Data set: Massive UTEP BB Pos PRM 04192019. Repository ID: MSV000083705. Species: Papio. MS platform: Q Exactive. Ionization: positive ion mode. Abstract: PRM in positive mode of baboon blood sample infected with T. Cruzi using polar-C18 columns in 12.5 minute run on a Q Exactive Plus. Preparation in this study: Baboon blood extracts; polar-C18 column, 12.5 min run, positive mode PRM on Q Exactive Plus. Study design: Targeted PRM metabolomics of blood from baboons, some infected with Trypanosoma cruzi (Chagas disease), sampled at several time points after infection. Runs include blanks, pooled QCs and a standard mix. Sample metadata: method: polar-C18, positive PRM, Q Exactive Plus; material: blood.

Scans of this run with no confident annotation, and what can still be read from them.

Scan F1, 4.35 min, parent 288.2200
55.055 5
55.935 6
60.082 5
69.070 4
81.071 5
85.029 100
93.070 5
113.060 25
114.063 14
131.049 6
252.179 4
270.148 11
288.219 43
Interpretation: Ion formula probably C15H30NO4+.
Peaks: m/z 288.219 C15H30NO4+ (precursor) | m/z 131.049 C9H7O+ | m/z 113.060 C6H9O2+ | m/z 93.070 C7H9+ | m/z 85.029 C4H5O2+ | m/z 81.071 C6H9+ | m/z 69.070 C5H9+ | m/z 60.082 C3H10N+ | m/z 55.055 C4H7+

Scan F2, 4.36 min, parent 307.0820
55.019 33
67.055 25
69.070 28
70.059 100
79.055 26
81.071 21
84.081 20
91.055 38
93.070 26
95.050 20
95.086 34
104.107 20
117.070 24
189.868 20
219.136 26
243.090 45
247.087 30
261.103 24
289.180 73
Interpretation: Ion formula probably C16H11N4O3+. This scan alone may not settle the call.

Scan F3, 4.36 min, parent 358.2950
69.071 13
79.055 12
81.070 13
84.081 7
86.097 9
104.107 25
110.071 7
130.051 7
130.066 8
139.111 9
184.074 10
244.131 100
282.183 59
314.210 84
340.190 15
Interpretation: Ion formula probably C20H40NO4+. This scan alone may not settle the call. Much of the strong signal is not assigned to this ion.

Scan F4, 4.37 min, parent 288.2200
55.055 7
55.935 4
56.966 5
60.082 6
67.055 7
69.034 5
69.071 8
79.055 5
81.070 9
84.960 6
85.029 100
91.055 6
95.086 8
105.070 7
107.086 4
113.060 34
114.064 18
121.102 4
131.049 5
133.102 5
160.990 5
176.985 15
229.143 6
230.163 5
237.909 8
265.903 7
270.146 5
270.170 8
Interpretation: Ion formula probably C15H30NO4+.
Peaks: m/z 229.143 C12H21O4+ | m/z 133.102 C10H13+ | m/z 131.049 C9H7O+ | m/z 121.102 C9H13+ | m/z 113.060 C6H9O2+ | m/z 107.086 C8H11+ | m/z 105.070 C8H9+ | m/z 95.086 C7H11+ | m/z 91.055 C7H7+ | m/z 85.029 C4H5O2+ | m/z 81.070 C6H9+ | m/z 79.055 C6H7+ | m/z 69.071 C5H9+ | m/z 69.034 C4H5O+ | m/z 67.055 C5H7+ | m/z 60.082 C3H10N+ | m/z 55.055 C4H7+

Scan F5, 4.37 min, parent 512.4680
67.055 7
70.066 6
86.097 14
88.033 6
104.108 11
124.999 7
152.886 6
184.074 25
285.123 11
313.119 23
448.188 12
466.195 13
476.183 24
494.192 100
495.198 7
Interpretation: Fragments with one fitting formula: 104.108 C5H14NO+, 86.097 C5H12N+, 70.066 C4H8N+, 67.055 C5H7+. No formula scored well. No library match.

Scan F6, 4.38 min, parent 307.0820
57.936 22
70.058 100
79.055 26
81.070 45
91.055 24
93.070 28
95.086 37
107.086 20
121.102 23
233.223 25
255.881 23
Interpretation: The ion is C16H11N4O3+. This scan alone may not settle the call.

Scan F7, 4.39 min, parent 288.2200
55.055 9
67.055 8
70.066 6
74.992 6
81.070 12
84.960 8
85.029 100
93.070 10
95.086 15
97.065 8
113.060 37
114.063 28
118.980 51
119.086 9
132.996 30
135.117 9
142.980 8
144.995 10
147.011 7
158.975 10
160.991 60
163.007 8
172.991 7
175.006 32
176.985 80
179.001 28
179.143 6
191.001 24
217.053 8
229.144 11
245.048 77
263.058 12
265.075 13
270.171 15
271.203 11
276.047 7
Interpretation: Fragments with one fitting formula: 95.086 C7H11+, 85.029 C4H5O2+, 81.070 C6H9+, 70.066 C4H8N+, 67.055 C5H7+, 55.055 C4H7+. No formula scored well. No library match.

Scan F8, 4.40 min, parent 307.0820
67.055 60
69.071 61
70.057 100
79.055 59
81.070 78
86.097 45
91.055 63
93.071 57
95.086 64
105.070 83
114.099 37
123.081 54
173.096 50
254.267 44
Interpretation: Ion formula probably C16H11N4O3+. This scan alone may not settle the call.

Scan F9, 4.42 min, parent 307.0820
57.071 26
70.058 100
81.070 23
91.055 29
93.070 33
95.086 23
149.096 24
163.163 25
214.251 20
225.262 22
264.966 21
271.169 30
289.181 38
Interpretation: Ion formula probably C16H11N4O3+. This scan alone may not settle the call.

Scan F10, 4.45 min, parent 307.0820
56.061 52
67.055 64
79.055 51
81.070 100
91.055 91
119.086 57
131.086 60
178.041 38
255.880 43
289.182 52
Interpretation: Ion formula probably C16H11N4O3+. The call may need more than this one scan.

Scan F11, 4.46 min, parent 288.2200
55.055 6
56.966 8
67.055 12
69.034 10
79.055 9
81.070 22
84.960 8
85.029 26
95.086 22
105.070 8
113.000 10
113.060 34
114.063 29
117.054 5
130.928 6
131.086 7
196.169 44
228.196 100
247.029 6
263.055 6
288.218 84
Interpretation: Ion formula probably C15H30NO4+.
Peaks: m/z 288.218 C15H30NO4+ (precursor) | m/z 228.196 C13H26NO2+ | m/z 196.169 C12H22NO+ | m/z 131.086 C10H11+ | m/z 117.054 C5H9O3+ | m/z 113.060 C6H9O2+ | m/z 105.070 C8H9+ | m/z 95.086 C7H11+ | m/z 85.029 C4H5O2+ | m/z 81.070 C6H9+ | m/z 79.055 C6H7+ | m/z 69.034 C4H5O+ | m/z 67.055 C5H7+ | m/z 55.055 C4H7+

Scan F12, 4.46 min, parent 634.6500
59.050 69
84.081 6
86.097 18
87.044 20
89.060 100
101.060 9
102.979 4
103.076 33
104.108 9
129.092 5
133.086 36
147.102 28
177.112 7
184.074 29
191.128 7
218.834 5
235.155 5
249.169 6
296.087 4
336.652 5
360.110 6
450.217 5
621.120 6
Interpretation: Fragments with one fitting formula: 104.108 C5H14NO+, 89.060 C4H9O2+, 87.044 C4H7O2+, 86.097 C5H12N+, 84.081 C5H10N+, 59.050 C3H7O+. No formula scored well. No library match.

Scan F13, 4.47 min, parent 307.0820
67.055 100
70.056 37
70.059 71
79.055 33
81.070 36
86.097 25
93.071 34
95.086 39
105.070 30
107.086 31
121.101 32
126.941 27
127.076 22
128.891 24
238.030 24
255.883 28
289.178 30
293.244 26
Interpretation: Fragments with one fitting formula: 107.086 C8H11+, 105.070 C8H9+, 95.086 C7H11+, 93.071 C7H9+, 86.097 C5H12N+, 81.070 C6H9+, 79.055 C6H7+, 67.055 C5H7+. No formula scored well. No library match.

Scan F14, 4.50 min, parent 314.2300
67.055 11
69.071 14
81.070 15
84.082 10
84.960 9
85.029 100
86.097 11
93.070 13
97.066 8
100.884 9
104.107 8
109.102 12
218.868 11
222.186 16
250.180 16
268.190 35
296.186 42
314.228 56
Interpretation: Ion formula probably C17H32NO4+.
Peaks: m/z 268.190 C15H26NO3+ | m/z 250.180 C15H24NO2+ | m/z 222.186 C14H24NO+ | m/z 109.102 C8H13+ | m/z 104.107 C5H14NO+ | m/z 97.066 C6H9O+ | m/z 93.070 C7H9+ | m/z 86.097 C5H12N+ | m/z 85.029 C4H5O2+ | m/z 84.082 C5H10N+ | m/z 81.070 C6H9+ | m/z 69.071 C5H9+ | m/z 67.055 C5H7+

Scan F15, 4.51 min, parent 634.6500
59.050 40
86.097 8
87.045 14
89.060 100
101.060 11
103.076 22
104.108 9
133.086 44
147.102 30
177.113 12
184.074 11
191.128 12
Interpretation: Fragments with one fitting formula: 104.108 C5H14NO+, 89.060 C4H9O2+, 87.045 C4H7O2+, 86.097 C5H12N+, 59.050 C3H7O+. No formula scored well. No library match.

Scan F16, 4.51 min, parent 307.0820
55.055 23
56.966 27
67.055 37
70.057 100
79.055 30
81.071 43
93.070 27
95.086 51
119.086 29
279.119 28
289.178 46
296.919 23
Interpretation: Fragments with one fitting formula: 119.086 C9H11+, 95.086 C7H11+, 93.070 C7H9+, 81.071 C6H9+, 79.055 C6H7+, 67.055 C5H7+, 55.055 C4H7+. No formula scored well. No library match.
